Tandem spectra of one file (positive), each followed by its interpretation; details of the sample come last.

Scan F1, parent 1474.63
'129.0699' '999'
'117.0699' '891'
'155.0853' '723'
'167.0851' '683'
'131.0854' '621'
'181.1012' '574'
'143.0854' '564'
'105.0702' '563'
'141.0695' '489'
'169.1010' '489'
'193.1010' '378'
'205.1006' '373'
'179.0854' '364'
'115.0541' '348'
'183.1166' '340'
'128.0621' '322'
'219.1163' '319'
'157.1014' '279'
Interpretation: Fragments with one fitting formula: 169.1010 C13H13+, 157.1014 C12H13+, 155.0853 C12H11+, 143.0854 C11H11+, 141.0695 C11H9+, 131.0854 C10H11+, 129.0699 C10H9+, 117.0699 C9H9+, 115.0541 C9H7+, 105.0702 C8H9+. Observed at 470 s.

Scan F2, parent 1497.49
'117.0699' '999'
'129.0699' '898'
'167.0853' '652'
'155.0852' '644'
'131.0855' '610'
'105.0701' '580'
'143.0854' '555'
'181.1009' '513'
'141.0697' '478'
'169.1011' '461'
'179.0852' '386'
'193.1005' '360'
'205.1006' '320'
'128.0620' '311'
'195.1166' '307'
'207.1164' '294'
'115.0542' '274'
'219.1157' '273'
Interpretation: Fragments with one fitting formula: 169.1011 C13H13+, 155.0852 C12H11+, 143.0854 C11H11+, 141.0697 C11H9+, 131.0855 C10H11+, 129.0699 C10H9+, 117.0699 C9H9+, 115.0542 C9H7+, 105.0701 C8H9+. Observed at 469 s.

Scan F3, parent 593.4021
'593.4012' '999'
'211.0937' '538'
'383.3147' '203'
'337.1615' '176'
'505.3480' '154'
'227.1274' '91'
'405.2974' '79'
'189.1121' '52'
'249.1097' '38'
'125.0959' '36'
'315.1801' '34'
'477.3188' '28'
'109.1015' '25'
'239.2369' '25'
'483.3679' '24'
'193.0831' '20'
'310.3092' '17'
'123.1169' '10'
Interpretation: Fragments with one fitting formula: 125.0959 C8H13O+. Observed at 471 s.

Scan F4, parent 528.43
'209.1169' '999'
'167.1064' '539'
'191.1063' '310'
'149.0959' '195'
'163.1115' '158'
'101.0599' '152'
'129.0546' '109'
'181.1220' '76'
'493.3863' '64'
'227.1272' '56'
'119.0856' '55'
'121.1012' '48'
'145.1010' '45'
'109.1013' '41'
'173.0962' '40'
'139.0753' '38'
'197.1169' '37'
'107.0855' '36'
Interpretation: Fragments with one fitting formula: 163.1115 C11H15O+, 149.0959 C10H13O+, 129.0546 C6H9O3+, 119.0856 C9H11+, 101.0599 C5H9O2+. Observed at 469 s.

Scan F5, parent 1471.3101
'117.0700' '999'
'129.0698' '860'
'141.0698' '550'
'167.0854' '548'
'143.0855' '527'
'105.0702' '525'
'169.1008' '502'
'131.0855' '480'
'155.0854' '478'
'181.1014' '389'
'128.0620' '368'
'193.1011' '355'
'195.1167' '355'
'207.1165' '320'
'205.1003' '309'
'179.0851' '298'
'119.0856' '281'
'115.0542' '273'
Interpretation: Fragments with one fitting formula: 169.1008 C13H13+, 155.0854 C12H11+, 143.0855 C11H11+, 141.0698 C11H9+, 131.0855 C10H11+, 129.0698 C10H9+, 119.0856 C9H11+, 117.0700 C9H9+, 115.0542 C9H7+, 105.0702 C8H9+. Observed at 470 s.

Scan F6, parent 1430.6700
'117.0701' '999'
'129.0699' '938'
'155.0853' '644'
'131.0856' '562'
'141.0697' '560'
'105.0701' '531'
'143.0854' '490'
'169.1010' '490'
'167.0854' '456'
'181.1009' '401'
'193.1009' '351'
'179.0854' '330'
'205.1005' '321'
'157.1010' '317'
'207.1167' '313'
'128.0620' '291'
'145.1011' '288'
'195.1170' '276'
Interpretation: Fragments with one fitting formula: 169.1010 C13H13+, 157.1010 C12H13+, 155.0853 C12H11+, 145.1011 C11H13+, 143.0854 C11H11+, 141.0697 C11H9+, 131.0856 C10H11+, 129.0699 C10H9+, 117.0701 C9H9+, 105.0701 C8H9+. Observed at 470 s.

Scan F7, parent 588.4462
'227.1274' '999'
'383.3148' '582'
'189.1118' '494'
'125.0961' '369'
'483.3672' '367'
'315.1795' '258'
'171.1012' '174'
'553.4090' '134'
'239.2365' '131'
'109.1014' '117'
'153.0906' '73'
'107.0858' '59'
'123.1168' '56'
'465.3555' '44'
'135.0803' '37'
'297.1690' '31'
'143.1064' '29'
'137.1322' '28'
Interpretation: Fragments with one fitting formula: 125.0961 C8H13O+, 123.1168 C9H15+, 109.1014 C8H13+, 107.0858 C8H11+. Observed at 472 s.

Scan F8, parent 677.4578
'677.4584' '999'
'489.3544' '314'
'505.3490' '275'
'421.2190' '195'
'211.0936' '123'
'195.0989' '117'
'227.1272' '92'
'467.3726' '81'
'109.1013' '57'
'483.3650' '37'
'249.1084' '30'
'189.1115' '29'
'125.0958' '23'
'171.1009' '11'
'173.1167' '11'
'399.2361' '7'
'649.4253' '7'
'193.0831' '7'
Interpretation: Fragments with one fitting formula: 125.0958 C8H13O+, 109.1013 C8H13+. Observed at 472 s.

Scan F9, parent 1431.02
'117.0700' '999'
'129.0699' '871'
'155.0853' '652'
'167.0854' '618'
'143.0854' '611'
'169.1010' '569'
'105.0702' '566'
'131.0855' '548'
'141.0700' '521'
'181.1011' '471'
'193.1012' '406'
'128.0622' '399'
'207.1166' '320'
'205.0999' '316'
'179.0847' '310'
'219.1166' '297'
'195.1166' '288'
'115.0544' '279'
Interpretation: Fragments with one fitting formula: 169.1010 C13H13+, 155.0853 C12H11+, 143.0854 C11H11+, 141.0700 C11H9+, 131.0855 C10H11+, 129.0699 C10H9+, 117.0700 C9H9+, 115.0544 C9H7+, 105.0702 C8H9+. Observed at 470 s.

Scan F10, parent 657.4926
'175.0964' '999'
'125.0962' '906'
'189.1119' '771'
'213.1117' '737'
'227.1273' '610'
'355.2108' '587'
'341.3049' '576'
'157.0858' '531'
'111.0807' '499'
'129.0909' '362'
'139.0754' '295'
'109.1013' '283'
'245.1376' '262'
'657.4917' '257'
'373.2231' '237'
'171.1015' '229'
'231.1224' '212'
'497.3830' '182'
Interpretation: Fragments with one fitting formula: 171.1015 C9H15O3+, 157.0858 C8H13O3+, 129.0909 C7H13O2+, 125.0962 C8H13O+, 111.0807 C7H11O+, 109.1013 C8H13+. Observed at 473 s.

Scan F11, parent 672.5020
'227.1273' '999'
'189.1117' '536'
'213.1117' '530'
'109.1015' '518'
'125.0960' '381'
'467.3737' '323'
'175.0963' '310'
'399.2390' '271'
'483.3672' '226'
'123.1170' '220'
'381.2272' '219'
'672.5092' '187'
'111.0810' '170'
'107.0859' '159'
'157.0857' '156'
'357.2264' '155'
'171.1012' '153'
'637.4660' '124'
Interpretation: Fragments with one fitting formula: 157.0857 C8H13O3+, 125.0960 C8H13O+, 123.1170 C9H15+, 111.0810 C7H11O+, 109.1015 C8H13+, 107.0859 C8H11+. Observed at 470 s.

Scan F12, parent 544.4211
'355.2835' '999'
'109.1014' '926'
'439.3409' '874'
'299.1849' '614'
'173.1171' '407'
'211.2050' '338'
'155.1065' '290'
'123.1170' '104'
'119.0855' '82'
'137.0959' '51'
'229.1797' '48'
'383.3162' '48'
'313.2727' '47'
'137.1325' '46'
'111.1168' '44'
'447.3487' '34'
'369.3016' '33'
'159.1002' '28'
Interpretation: Fragments with one fitting formula: 173.1171 C9H17O3+, 155.1065 C9H15O2+, 137.0959 C9H13O+, 123.1170 C9H15+, 119.0855 C9H11+, 109.1014 C8H13+. Observed at 473 s.

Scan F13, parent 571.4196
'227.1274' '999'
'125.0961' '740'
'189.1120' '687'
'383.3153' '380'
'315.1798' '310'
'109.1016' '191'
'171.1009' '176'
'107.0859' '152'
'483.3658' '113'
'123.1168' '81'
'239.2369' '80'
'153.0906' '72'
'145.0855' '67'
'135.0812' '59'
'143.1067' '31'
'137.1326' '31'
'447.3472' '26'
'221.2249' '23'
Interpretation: Fragments with one fitting formula: 125.0961 C8H13O+, 123.1168 C9H15+, 109.1016 C8H13+, 107.0859 C8H11+. Observed at 471 s.

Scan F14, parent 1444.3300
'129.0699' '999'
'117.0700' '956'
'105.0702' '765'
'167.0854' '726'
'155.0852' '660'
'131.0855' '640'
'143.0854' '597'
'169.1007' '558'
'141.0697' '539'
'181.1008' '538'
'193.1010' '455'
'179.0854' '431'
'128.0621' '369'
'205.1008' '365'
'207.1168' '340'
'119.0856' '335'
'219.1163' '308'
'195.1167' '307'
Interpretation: Fragments with one fitting formula: 169.1007 C13H13+, 155.0852 C12H11+, 143.0854 C11H11+, 141.0697 C11H9+, 131.0855 C10H11+, 129.0699 C10H9+, 119.0856 C9H11+, 117.0700 C9H9+, 105.0702 C8H9+. Observed at 468 s.

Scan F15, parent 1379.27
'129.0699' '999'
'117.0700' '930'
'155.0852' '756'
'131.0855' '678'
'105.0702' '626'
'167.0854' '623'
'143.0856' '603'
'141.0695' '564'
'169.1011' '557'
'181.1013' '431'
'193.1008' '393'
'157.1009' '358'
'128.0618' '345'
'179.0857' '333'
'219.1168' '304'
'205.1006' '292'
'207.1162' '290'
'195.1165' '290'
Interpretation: Fragments with one fitting formula: 169.1011 C13H13+, 157.1009 C12H13+, 155.0852 C12H11+, 143.0856 C11H11+, 141.0695 C11H9+, 131.0855 C10H11+, 129.0699 C10H9+, 117.0700 C9H9+, 105.0702 C8H9+. Observed at 469 s.

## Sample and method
Organisms in the study include: Homo sapiens, Felis catus
Mass spectrometer: qExactive
Preparation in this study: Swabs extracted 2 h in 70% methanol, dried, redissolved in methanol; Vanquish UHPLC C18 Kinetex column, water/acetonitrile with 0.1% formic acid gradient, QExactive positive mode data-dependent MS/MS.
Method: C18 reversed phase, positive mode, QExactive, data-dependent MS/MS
Extract: 70% methanol swab extract
Study: Fermentation Festival Samples GNPS
Accession: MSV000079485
